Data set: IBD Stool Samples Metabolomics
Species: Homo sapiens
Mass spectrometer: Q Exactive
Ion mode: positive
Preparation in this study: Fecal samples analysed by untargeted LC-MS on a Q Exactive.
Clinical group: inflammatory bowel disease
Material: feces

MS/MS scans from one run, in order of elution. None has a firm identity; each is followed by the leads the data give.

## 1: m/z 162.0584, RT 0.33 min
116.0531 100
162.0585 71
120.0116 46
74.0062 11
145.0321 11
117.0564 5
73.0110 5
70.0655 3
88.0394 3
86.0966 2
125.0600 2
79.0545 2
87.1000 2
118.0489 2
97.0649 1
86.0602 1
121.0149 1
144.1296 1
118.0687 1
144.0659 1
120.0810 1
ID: [M+H]+ of C6H11NO2S; best candidate, uncertain: S-allyl-L-cysteine, C=CCSCC(N)C(=O)O. Class: Carboxylic acids and derivatives.
Chance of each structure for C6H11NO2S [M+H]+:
0.58 S-allyl-L-cysteine, C=CCSCC(N)C(=O)O
0.05 6-methylthiomorpholine-3-carboxylic acid, CC1CNC(C(=O)O)CS1
0.03 5-methylthiomorpholine-3-carboxylic acid, CC1CSCC(C(=O)O)N1
0.34 other
Peak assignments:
162.0585 precursor
145.0321 C6H9O2S+
120.0116 C3H6NO2S+
116.0531 C5H10NS+
74.0062 C2H4NS+
73.0110 C3H5S+

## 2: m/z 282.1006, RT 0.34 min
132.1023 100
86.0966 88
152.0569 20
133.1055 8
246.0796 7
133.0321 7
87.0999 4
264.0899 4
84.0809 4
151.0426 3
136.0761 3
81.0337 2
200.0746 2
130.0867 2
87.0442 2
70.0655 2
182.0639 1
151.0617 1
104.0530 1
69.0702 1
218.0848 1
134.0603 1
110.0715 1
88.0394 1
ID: Likely formula C10H19NO6S ([M+H]+, ion C10H20NO6S+). This scan alone may not settle the call.
Peak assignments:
264.0899 C10H18NO5S+
246.0796 C10H16NO4S+
133.0321 C5H9O2S+
132.1023 C6H14NO2+
86.0966 C5H12N+

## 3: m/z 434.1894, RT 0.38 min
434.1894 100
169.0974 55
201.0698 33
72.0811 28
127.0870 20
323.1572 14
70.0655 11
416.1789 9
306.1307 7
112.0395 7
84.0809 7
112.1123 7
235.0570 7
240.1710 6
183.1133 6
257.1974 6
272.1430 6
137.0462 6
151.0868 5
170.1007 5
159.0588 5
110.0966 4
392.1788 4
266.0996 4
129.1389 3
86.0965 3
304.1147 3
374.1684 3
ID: Likely formula C17H31N5O4S2 ([M+H]+, ion C17H32N5O4S2+). Class: Carboxylic acids and derivatives.
Peak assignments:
434.1894 precursor
416.1789 C17H30N5O3S2+
392.1788 C15H30N5O3S2+
374.1684 C15H28N5O2S2+
323.1572 C12H27N4O2S2+
306.1307 C12H24N3O2S2+
304.1147 C12H22N3O2S2+
272.1430 C12H22N3O2S+
266.0996 C9H20N3O2S2+
257.1974 C12H25N4O2+
240.1710 C12H22N3O2+
235.0570 C8H15N2O2S2+
183.1133 C9H15N2O2+
169.0974 C8H13N2O2+
159.0588 C6H11N2OS+
151.0868 C8H11N2O+
129.1389 C7H17N2+
127.0870 C6H11N2O+
112.1123 C7H14N+
112.0395 C5H6NO2+
110.0966 C7H12N+
86.0965 C5H12N+
84.0809 C5H10N+
72.0811 C4H10N+
70.0655 C4H8N+

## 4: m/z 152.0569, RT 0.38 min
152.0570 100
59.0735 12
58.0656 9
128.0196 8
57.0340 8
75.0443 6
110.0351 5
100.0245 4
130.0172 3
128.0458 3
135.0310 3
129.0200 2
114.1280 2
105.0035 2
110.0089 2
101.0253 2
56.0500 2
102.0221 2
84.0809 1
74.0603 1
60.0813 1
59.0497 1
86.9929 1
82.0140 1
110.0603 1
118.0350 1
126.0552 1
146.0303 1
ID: Composition C5H6N5O+; not identified further.

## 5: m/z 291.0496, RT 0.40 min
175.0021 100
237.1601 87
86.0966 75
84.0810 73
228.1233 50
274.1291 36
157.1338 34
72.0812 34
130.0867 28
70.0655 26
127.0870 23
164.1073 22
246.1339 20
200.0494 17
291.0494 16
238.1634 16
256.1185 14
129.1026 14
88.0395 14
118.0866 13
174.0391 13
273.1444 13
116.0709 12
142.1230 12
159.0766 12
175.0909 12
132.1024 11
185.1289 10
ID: Tentative composition C10H12KN4O4+. This scan alone may not settle the call.

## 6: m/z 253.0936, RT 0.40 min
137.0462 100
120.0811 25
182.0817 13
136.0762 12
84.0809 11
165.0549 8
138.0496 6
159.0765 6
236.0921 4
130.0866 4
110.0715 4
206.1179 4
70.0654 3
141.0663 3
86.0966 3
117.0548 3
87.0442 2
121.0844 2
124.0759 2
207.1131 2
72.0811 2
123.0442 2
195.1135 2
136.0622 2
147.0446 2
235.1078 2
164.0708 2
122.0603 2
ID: Likely Deoxyinosine, O=c1[nH]cnc2c1ncn2C1CC(O)C(CO)O1 (C10H12N4O4, [M+H]+). Class: Purine nucleosides.
Chance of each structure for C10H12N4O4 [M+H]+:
0.74 Deoxyinosine, O=c1[nH]cnc2c1ncn2C1CC(O)C(CO)O1
0.26 other
Peak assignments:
182.0817 C9H12NO3+
159.0765 C6H11N2O3+
137.0462 C5H5N4O+
136.0762 C8H10NO+
120.0811 C8H10N+
84.0809 C5H10N+

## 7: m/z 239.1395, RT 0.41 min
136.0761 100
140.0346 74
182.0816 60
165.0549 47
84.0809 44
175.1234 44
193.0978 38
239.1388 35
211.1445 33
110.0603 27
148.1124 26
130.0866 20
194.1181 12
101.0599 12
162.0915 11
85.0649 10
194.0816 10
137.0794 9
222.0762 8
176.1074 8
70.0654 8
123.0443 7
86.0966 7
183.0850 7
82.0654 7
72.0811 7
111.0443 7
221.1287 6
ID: Tentative composition C12H19N2O3+. This scan alone may not settle the call.
Peak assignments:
239.1388 precursor
221.1287 C12H17N2O2+
211.1445 C11H19N2O2+
194.1181 C11H16NO2+
194.0816 C10H12NO3+
193.0978 C10H13N2O2+
182.0816 C9H12NO3+
176.1074 C11H14NO+
175.1234 C11H15N2+
165.0549 C9H9O3+
162.0915 C10H12NO+
148.1124 C10H14N+
140.0346 C6H6NO3+
136.0761 C8H10NO+
130.0866 C6H12NO2+
123.0443 C7H7O2+
111.0443 C6H7O2+
110.0603 C6H8NO+
101.0599 C5H9O2+
86.0966 C5H12N+
85.0649 C5H9O+
84.0809 C5H10N+
82.0654 C5H8N+
72.0811 C4H10N+
70.0654 C4H8N+

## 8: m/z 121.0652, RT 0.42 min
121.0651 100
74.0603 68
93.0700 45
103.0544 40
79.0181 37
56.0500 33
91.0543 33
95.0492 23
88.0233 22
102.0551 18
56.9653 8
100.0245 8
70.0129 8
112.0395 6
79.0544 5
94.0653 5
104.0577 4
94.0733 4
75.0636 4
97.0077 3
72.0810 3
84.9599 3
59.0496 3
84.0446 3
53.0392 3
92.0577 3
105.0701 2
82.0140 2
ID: Composition C8H9O+; not identified further. Possibly formed in the source.
Peak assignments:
121.0651 precursor
103.0544 C8H7+
95.0492 C6H7O+
93.0700 C7H9+
91.0543 C7H7+
79.0544 C6H7+
79.0181 C5H3O+
